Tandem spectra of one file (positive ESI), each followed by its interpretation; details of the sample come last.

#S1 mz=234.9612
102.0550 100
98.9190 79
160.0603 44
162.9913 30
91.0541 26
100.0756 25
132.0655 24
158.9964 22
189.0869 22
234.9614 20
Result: Formula: undetermined. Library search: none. tR 0.3 min.

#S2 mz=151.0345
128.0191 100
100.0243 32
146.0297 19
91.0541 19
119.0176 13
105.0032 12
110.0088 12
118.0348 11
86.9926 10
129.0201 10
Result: Likely magnesium adduct ion: MgC5H7N2O2+. tR 0.3 min.

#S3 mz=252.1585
252.1591 100 C14H22NO3+ precursor
91.0542 38 C7H7+ loss of C7H15NO3
148.9769 31
103.0390 30 C4H7O3+ loss of C10H15N
107.0491 30 C7H7O+ loss of C7H15NO2
89.0597 25
131.9743 21
59.0494 15 C3H7O+ loss of C11H15NO2
113.9637 14
102.0549 14 C4H8NO2+ loss of C10H14O
Result: Tentative composition C14H22NO3+. A better scan would help confirm this. tR 0.7 min.

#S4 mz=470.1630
139.0389 100 C7H7O3+
291.0855 99 C15H15O6+ loss of C6H13NO5
123.0439 42 C7H7O2+
165.0545 27 C9H9O3+
143.1067 12 C8H15O2+
151.0396 10 C8H7O3+
72.0806 7
95.0481 6
125.0965 6
109.8505 6
Result: Tentatively Catechin 7-O-glucopyranoside, OCC1OC(Oc2cc(O)c3c(c2)OC(c2ccc(O)c(O)c2)C(O)C3)C(O)C(O)C1O or a related isomer (C21H24O11, [M+NH4]+). Likely class: Flavonoids. tR 0.8 min.
Candidates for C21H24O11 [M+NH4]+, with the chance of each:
- Catechin 7-O-glucopyranoside, OCC1OC(Oc2cc(O)c3c(c2)OC(c2ccc(O)c(O)c2)C(O)C3)C(O)C(O)C1O: 38%
- Catechin 3-O-glucose, OCC1OC(OC2Cc3c(O)cc(O)cc3OC2c2ccc(O)c(O)c2)C(O)C(O)C1O: 11%
- Catechin-5-O-glucoside, OCC1OC(Oc2cc(O)cc3c2CC(O)C(c2ccc(O)c(O)c2)O3)C(O)C(O)C1O: 10%
- Catechin 3'-glucoside, OCC1OC(Oc2cc(C3Oc4cc(O)cc(O)c4CC3O)ccc2O)C(O)C(O)C1O: 4%
- Catechin 4'-O-glucopyranoside, OCC1OC(Oc2ccc(C3Oc4cc(O)cc(O)c4CC3O)cc2O)C(O)C(O)C1O: 4%
- something else: 33%

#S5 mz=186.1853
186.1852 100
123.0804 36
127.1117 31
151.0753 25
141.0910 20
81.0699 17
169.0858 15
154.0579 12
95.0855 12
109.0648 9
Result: C11H24NO+; most likely C11H24NO as [M]+. No structure assigned. tR 0.9 min.

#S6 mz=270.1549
103.0389 100 C4H7O3+ loss of C6H17NO4
253.1276 82 C10H21O7+ loss of NH3
89.0597 82 C4H9O2+ loss of C6H15NO5
133.0859 74 C6H13O3+ loss of C4H11NO4
207.1220 59 C9H19O5+ loss of CH5NO2
81.0699 38 C6H9+ loss of C4H15NO7
95.0854 38 C7H11+ loss of C3H13NO7
91.0542 38 C7H7+ loss of C3H17NO7
121.0858 33 C5H13O3+ loss of C5H11NO4
87.0440 30 C4H7O2+ loss of C6H17NO5
Result: Tentative composition C10H24NO7+. tR 1.0 min.

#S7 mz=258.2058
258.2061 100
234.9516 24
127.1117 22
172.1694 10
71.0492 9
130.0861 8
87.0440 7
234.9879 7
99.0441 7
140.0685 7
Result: Fragments with one fitting formula: 172.1694 C10H22NO+, 130.0861 C6H12NO2+, 127.1117 C8H15O+, 99.0441 C5H7O2+, 87.0440 C4H7O2+, 71.0492 C4H7O+. Formula: undetermined. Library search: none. tR 1.3 min.

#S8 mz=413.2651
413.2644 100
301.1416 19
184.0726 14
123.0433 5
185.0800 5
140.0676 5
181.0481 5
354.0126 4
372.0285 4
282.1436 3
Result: Formula: undetermined. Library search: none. tR 1.4 min.

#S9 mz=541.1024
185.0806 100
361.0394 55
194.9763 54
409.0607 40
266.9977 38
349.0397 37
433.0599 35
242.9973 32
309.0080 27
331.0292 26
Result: Precursor loses C5H8O4 to 409.0607, C6H12O6 to 361.0394. Formula: undetermined. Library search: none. tR 2.0 min.

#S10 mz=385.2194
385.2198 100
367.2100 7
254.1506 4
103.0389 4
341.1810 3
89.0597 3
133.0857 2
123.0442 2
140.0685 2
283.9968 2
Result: Precursor loses H2O to 367.2100. Fragments with one fitting formula: 133.0857 C6H13O3+, 123.0442 C7H7O2+, 103.0389 C4H7O3+, 89.0597 C4H9O2+. Formula candidates: C18H34NaO7+ (score 0.47, explains 64%). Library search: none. tR 2.2 min.

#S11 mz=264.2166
183.1379 100 C11H19O2+ loss of C2H11NO2
201.1484 97 C11H21O3+ loss of C2H9NO
91.0542 87 C7H7+ loss of C6H23NO4
95.0855 38 C7H11+ loss of C6H19NO4
99.0439 38 C5H7O2+ loss of C8H23NO2
81.0335 36 C5H5O+ loss of C8H25NO3
205.0854 35
93.0700 34 C7H9+ loss of C6H21NO4
71.0492 32 C4H7O+ loss of C9H23NO3
247.1336 31
Result: C13H30NO4+; most likely C13H26O4 as [M+NH4]+. No structure assigned. A better scan would help confirm this. tR 2.3 min.

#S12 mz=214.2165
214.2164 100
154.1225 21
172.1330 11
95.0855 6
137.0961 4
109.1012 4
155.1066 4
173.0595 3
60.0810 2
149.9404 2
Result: Tentative composition C13H28NO+. This spectrum alone may not be enough to confirm it. tR 2.8 min.

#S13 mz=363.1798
137.0596 100 C8H9O2+
363.1785 91 C20H27O6+ precursor
163.0752 44 C10H11O2+
167.0702 28 C9H11O3+ loss of C11H16O3
133.0647 20 C9H9O+
193.0496 12 C10H9O4+ loss of C10H18O2
345.1308 11
151.0753 10 C9H11O2+
109.0649 9 C7H9O+
131.0490 9 C9H7O+
Result: [M+H]+ of C20H26O6; best candidate, uncertain: Secoisolariciresinol, COc1cc(CC(CO)C(CO)Cc2ccc(O)c(OC)c2)ccc1O. tR 3.4 min.
Candidates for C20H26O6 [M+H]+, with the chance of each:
- Secoisolariciresinol, COc1cc(CC(CO)C(CO)Cc2ccc(O)c(OC)c2)ccc1O: 59%
- Tetrahydrodehydrodiconiferyl alcohol, COc1cc(CC(CO)c2cc(CCCO)cc(OC)c2O)ccc1O: 3%
- something else: 38%

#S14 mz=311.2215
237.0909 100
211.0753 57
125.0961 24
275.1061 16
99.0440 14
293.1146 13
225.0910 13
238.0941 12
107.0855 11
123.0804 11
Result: Ion formula C18H31O4+; adduct and structure open. A better scan would help confirm this. Much of the strong signal is not assigned to this ion. tR 3.4 min.

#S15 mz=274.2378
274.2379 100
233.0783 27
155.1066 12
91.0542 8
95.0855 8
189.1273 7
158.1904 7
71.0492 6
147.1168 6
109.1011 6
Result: Fragments with one fitting formula: 158.1904 C10H24N+, 71.0492 C4H7O+. Formula: undetermined. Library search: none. tR 3.7 min.

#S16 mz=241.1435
241.1424 100 C13H21O4+ precursor
99.0440 66 C5H7O2+ loss of C8H14O2
125.0960 61
223.1330 59 C13H19O3+ loss of H2O
123.1168 55 C9H15+ loss of C4H6O4
223.1687 53
137.0960 43 C9H13O+ loss of C4H8O3
205.1224 41 C13H17O2+ loss of 2 H2O
123.0805 40 C8H11O+ loss of C5H10O3
95.0855 39 C7H11+ loss of C6H10O4
Result: C13H21O4+; most likely C13H20O4 as [M+H]+. No structure assigned. tR 3.8 min.

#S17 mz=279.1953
109.0647 100 C7H9O+ loss of C10H18O2
130.0862 91
279.1927 84 C17H27O3+ precursor
158.1902 44
127.1116 38 C8H15O+ loss of C9H12O2
87.0440 35 C4H7O2+ loss of C13H20O
149.0232 34
175.1117 32 C12H15O+ loss of C5H12O2
155.1066 30 C9H15O2+ loss of C8H12O
193.1584 24 C13H21O+ loss of C4H6O2
Result: C17H27O3+; most likely C17H26O3 as [M+H]+. No structure assigned. tR 4.1 min.

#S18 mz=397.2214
397.2224 100 C21H33O7+ precursor
107.0855 83 C8H11+
125.0961 74
147.1168 71 C11H15+
109.1011 54 C8H13+
81.0700 47 C6H9+
111.0805 46 C7H11O+
99.0440 44 C5H7O2+
189.1638 42 C14H21+
95.0491 42 C6H7O+
Result: Tentative composition C21H33O7+. A better scan would help confirm this. tR 4.3 min.

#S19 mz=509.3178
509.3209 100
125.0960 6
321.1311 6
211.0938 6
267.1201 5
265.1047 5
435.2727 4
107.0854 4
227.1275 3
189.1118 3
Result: Fragments with one fitting formula: 107.0854 C8H11+. Formula: undetermined. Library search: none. tR 5.0 min.

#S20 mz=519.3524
125.0960 100
359.2427 89 C19H35O6+ loss of C8H16O3
97.1011 60 C7H13+
217.1430 58 C11H21O4+
143.1065 33 C8H15O2+
107.0855 28 C8H11+
83.0854 24 C6H11+
461.2909 23
501.3376 21
363.2143 21
Result: Tentative composition C27H51O9+. tR 5.5 min.

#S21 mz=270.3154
270.3153 100 C18H40N+ precursor
186.2215 23 C12H28N+ loss of C6H12
158.1902 18 C10H24N+ loss of C8H16
57.0701 4 C4H9+
71.0855 4 C5H11+ loss of C13H29N
95.0854 2
187.2250 2
109.1011 1
81.0698 1
69.0699 1 C5H9+
Result: C18H40N+; most likely C18H40N as [M]+. No structure assigned. Likely class: Organonitrogen compounds. tR 5.9 min.

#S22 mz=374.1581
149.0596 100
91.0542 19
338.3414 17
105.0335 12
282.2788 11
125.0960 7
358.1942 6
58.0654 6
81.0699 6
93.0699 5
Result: Fragments with one fitting formula: 93.0699 C7H9+, 91.0542 C7H7+, 81.0699 C6H9+, 58.0654 C3H8N+. Formula: undetermined. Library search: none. tR 6.0 min.

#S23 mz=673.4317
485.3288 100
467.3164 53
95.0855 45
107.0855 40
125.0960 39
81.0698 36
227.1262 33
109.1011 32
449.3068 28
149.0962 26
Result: Fragments with one fitting formula: 149.0962 C10H13O+, 109.1011 C8H13+, 107.0855 C8H11+, 95.0855 C7H11+, 81.0698 C6H9+. Formula candidates: C40H57N4O5+ (score 0.12, explains 100%). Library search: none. tR 6.5 min.

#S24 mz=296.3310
296.3307 100 C20H42N+ precursor
156.1745 23 C10H22N+ loss of C10H20
58.0654 13 C3H8N+
184.2059 12 C12H26N+ loss of C8H16
69.0699 9 C5H9+
83.0854 7 C6H11+
158.1902 5 C10H24N+ loss of C10H18
55.0545 4 C4H7+
97.1011 4 C7H13+ loss of C13H29N
256.2634 3
Result: C20H42N+; most likely C20H42N as [M]+. No structure assigned. tR 6.6 min.
Candidates, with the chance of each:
- C=CCCCCCCCC[N+](C)(C)CCCCCCCC as [M]+ (in silico): 17%
- N-[(E)-dec-2-enyl]decan-1-amine, CCCCCCCC=CCNCCCCCCCCCC as [M+H]+: 5%
- N,N-dimethyloctadec-9-en-1-amine, CCCCCCCCC=CCCCCCCCCN(C)C as [M+H]+: 4%
- something else: 74%

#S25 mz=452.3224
163.1328 100 C8H19O3+
89.0596 88 C4H9O2+
155.0701 88 C8H11O3+
145.1222 79 C8H17O2+
317.1956 59
217.1069 41 C10H17O5+
255.1588 24
157.0859 21 C8H13O3+
107.0702 20 C4H11O3+
57.0701 18 C4H9+
Result: [M+NH4]+ of C22H42O8; best candidate, uncertain: Bis[2-(2-butoxyethoxy)ethyl] hexandioate, CCCCOCCOCCOC(=O)CCCCC(=O)OCCOCCOCCCC. tR 6.6 min.
Candidates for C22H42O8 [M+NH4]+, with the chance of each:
- Bis[2-(2-butoxyethoxy)ethyl] hexandioate, CCCCOCCOCCOC(=O)CCCCC(=O)OCCOCCOCCCC: 69%
- something else: 31%

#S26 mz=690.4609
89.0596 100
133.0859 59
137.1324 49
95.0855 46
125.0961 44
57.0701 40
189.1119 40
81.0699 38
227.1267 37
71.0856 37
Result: Fragments with one fitting formula: 137.1324 C10H17+, 133.0859 C6H13O3+, 95.0855 C7H11+, 89.0596 C4H9O2+, 81.0699 C6H9+, 71.0856 C5H11+, 57.0701 C4H9+. Formula: undetermined. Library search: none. tR 7.0 min.

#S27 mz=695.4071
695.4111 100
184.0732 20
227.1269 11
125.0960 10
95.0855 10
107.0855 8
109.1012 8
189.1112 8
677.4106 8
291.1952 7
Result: Fragments with one fitting formula: 109.1012 C8H13+, 107.0855 C8H11+, 95.0855 C7H11+. Formula: undetermined. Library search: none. tR 7.0 min.

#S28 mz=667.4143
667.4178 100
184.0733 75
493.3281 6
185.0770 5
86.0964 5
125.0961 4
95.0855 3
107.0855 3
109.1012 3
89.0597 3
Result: Fragments with one fitting formula: 86.0964 C5H12N+. Formula: undetermined. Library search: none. tR 7.2 min.

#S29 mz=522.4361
73.0648 100 C4H9O+
145.1222 21 C8H17O2+
55.0546 11 C4H7+
227.1275 4
59.0494 4
97.1011 3
125.0962 3
89.0597 3
95.0855 3
57.0702 3
Result: Tentative composition C28H60NO7+. Another ion of the same compound would help confirm this. tR 7.6 min.

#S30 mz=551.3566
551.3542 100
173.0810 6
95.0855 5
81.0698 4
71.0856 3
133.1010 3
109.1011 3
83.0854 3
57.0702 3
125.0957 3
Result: Formula candidates: C31H51O8+ (score 0.90, explains 96%). The first would be C31H50O8 as [M+H]+. Assuming C31H51O8+: main product ions: 173.0810 C8H13O4+, 133.1010 C10H13+, 109.1011 C8H13+, 95.0855 C7H11+, 83.0854 C6H11+, 81.0698 C6H9+, 71.0856 C5H11+, 57.0702 C4H9+. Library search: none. tR 7.6 min.

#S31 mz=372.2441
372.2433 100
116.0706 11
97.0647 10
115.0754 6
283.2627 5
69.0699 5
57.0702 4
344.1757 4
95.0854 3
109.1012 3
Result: Fragments with one fitting formula: 116.0706 C5H10NO2+, 115.0754 C6H11O2+, 109.1012 C8H13+, 97.0647 C6H9O+, 95.0854 C7H11+, 69.0699 C5H9+, 57.0702 C4H9+. Formula: undetermined. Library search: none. tR 8.0 min.

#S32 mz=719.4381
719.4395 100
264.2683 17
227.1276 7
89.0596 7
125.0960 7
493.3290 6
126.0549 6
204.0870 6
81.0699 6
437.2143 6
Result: Fragments with one fitting formula: 126.0549 C6H8NO2+, 89.0596 C4H9O2+, 81.0699 C6H9+. Formula: undetermined. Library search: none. tR 8.0 min.

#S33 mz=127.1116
57.0338 100 C3H5O+ loss of C5H10
127.1117 38 C8H15O+ precursor
82.0651 36
81.0699 26 C6H9+ loss of C2H6O
83.0490 21 C5H7O+ loss of C3H8
100.0757 20
109.1011 16 C8H13+ loss of H2O
71.0491 12 C4H7O+ loss of C4H8
109.0283 12
59.0606 12
Result: C8H15O+; most likely C8H14O as [M+H]+. No structure assigned. tR 8.1 min.
Candidates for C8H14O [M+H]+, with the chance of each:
- octenal, CCCCCC=CC=O: 47%
- Oct-1-en-3-one, C=CC(=O)CCCCC: 5%
- 5-methylhept-2-enal, CCC(C)CC=CC=O: 4%
- 4-ethylhex-2-enal, CCC(C=CC=O)CC: 3%
- something else: 41%

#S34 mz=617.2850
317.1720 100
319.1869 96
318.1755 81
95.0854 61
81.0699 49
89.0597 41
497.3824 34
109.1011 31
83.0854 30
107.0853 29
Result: Fragments with one fitting formula: 109.1011 C8H13+, 107.0853 C8H11+, 95.0854 C7H11+, 89.0597 C4H9O2+, 83.0854 C6H11+, 81.0699 C6H9+. Formula: undetermined. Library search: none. tR 8.3 min.

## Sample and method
Source given for the study: built environment
Acquired on: Q Exactive
Preparation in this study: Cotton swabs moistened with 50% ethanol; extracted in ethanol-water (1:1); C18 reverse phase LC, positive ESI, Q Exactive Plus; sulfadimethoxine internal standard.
Run details: extract: 50% ethanol; setting: office building; material: metal surface swab; method: C18 positive ESI Q Exactive Plus; surface location: building_door_handle
Data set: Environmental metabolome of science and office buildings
